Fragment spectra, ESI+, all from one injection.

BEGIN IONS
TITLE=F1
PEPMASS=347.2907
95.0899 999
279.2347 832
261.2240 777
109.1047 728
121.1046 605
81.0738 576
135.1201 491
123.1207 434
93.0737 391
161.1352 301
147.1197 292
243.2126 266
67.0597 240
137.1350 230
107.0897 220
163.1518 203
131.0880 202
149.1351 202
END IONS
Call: Unknown. Observed at 5.5 min.

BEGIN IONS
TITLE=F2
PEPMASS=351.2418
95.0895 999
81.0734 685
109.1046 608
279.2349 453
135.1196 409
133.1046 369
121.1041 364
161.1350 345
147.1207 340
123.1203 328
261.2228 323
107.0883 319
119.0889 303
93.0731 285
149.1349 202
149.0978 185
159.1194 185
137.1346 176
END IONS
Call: No confident match or formula. Observed at 5.7 min.

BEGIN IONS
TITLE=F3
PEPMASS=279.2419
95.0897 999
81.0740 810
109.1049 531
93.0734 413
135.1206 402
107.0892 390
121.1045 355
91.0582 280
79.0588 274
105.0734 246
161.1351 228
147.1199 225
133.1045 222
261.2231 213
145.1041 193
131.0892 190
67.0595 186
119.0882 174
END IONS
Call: No confident match or formula. Observed at 5.7 min.

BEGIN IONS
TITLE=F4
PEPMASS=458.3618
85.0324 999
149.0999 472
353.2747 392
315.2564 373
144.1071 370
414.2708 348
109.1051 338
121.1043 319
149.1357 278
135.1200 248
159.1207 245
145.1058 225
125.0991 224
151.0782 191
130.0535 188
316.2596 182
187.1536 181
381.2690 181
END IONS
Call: No confident match or formula. Observed at 5.9 min.

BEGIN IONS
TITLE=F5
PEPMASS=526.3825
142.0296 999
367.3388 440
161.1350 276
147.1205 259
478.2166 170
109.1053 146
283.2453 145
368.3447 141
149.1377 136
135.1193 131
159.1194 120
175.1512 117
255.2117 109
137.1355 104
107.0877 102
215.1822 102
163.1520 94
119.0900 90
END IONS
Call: No annotation. Observed at 6.0 min.

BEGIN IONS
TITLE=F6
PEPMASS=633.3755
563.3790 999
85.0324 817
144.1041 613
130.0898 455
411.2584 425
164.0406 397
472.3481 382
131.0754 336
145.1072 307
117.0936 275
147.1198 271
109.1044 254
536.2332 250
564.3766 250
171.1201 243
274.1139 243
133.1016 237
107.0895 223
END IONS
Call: Unknown. Observed at 6.0 min.

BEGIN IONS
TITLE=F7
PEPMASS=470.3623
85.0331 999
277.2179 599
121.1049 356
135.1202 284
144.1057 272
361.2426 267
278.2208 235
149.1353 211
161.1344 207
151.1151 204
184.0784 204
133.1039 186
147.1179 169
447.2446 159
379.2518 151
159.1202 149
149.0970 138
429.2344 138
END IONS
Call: Unassigned. Observed at 6.2 min.

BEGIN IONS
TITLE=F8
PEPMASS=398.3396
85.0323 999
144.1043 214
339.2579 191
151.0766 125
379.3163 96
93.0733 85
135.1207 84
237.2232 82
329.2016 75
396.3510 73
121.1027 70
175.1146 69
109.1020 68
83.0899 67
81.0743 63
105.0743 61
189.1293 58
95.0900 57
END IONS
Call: Not annotated. Observed at 6.5 min.

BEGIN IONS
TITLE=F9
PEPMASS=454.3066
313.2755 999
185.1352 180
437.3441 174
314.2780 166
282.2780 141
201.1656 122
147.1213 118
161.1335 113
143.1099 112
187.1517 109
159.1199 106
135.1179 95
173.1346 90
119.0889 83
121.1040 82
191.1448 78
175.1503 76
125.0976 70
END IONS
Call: Unknown. Observed at 6.6 min.

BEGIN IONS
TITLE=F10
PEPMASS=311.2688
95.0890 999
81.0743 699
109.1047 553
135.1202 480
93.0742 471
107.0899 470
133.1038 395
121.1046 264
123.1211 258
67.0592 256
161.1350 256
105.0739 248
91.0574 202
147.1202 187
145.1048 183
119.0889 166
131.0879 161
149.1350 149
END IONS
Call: Unassigned. Observed at 6.6 min.

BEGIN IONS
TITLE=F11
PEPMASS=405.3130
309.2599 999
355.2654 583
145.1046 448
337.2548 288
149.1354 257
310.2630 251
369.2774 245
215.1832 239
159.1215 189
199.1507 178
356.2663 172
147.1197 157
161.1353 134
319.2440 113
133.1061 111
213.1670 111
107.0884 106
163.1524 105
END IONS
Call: Ion formula probably C27H42NaO+. Another ion of the same compound would help confirm this. Some main peaks are unassigned, so the spectrum may be mixed. Observed at 6.7 min.

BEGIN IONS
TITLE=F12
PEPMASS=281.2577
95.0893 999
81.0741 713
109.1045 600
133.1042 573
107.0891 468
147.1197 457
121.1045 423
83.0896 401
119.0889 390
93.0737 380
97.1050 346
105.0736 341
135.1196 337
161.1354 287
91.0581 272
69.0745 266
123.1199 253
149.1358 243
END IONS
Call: Unassigned. Observed at 6.8 min.

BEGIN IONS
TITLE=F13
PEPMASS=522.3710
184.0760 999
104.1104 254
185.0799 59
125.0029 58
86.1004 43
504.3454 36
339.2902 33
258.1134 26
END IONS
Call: Candidate ion formulas, none certain: C29H52N3O3S+ 0.08. Observed at 6.8 min.

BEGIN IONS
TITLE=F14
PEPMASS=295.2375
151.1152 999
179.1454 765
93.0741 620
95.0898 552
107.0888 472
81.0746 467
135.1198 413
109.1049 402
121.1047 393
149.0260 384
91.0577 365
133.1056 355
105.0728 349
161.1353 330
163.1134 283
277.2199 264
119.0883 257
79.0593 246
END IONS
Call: No annotation. Observed at 6.8 min.

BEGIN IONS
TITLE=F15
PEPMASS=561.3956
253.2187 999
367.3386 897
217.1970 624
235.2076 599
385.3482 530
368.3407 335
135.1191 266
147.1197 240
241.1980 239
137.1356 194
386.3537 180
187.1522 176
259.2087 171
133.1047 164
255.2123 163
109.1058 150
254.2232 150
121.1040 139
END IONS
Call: No confident match or formula. Observed at 6.9 min.

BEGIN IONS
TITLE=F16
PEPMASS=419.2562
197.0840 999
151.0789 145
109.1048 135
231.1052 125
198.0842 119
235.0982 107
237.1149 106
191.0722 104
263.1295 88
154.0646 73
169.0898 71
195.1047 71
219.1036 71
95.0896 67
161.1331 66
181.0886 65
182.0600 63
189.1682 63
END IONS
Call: Not annotated. Observed at 7.0 min.

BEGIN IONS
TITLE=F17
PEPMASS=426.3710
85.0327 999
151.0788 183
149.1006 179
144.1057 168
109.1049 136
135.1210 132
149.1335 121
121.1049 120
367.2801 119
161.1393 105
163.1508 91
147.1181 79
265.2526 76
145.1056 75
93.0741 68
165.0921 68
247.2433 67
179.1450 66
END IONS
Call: Unknown. Observed at 7.0 min.

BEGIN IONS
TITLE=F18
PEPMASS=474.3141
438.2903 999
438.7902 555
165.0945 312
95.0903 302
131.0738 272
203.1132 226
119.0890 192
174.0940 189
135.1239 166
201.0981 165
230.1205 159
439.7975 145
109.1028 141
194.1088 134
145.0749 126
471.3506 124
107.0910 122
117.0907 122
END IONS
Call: Losses from the precursor: 2 H2O to 438.2903. Observed at 7.1 min.

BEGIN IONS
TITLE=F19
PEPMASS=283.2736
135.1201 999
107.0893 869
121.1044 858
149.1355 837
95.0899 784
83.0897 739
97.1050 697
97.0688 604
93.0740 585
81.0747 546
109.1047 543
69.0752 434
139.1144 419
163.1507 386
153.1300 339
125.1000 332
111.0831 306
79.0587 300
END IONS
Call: Ion formula probably C17H35N2O+. This spectrum alone may not be enough to confirm it. Some main peaks are unassigned, so the spectrum may be mixed. Observed at 7.3 min.

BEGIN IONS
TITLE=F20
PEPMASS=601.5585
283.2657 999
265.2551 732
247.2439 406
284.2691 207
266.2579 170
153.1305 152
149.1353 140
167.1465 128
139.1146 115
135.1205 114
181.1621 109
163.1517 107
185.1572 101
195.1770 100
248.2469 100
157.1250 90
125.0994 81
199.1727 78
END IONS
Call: Candidate ion formulas, none certain: C40H73O3+ 0.44. Observed at 7.3 min.

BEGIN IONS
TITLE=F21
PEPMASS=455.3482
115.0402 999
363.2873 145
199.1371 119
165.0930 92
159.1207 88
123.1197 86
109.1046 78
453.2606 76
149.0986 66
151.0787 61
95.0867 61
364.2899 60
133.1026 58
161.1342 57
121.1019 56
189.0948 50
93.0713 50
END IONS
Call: Not annotated. Observed at 7.3 min.

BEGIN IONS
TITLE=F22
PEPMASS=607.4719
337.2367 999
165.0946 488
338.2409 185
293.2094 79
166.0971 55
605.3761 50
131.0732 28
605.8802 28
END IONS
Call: A weak lead: FA 18:3 methyl ester, C19H32O2, [2M+Na]+. Another ion of the same compound would help confirm this. Estimated probability 0.63. Observed at 7.5 min.

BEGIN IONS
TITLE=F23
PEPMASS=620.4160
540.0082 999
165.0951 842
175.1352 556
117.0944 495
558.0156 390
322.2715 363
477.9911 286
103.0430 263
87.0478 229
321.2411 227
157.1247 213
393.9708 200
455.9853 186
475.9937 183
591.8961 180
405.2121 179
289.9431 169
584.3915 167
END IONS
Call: Losses from the precursor: 2 H2O to 584.3915. Observed at 7.5 min.

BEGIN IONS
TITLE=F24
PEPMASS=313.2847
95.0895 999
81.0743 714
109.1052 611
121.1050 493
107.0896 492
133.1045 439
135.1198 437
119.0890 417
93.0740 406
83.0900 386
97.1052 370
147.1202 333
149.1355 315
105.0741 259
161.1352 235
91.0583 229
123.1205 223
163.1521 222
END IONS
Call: Ion formula probably C18H37N2O2+. This scan alone may not settle the call. Some main peaks are unassigned, so the spectrum may be mixed. Observed at 7.7 min.

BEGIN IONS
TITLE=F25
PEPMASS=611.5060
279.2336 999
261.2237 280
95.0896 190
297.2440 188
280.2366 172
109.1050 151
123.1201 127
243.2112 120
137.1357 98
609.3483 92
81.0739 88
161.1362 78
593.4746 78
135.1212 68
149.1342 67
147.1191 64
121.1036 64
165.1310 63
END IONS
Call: Ion formula probably C38H68NaO4+. Another ion of the same compound would help confirm this. Estimated probability 0.76. Observed at 7.8 min.

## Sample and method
Sample origin: Mus musculus
Instrument: impact
Study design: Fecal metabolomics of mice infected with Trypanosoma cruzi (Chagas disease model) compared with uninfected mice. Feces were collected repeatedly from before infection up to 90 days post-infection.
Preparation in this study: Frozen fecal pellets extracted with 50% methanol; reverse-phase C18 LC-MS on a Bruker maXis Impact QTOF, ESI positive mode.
Health: healthy
Latitude and longitude as deposited: 32.84 N, 117.26 W
Method: LC-MS C18 positive ESI, maXis Impact
Material: feces
Time: day 28 post-infection
Treatment: uninfected control
Infection phase: post
Extract: 50% methanol
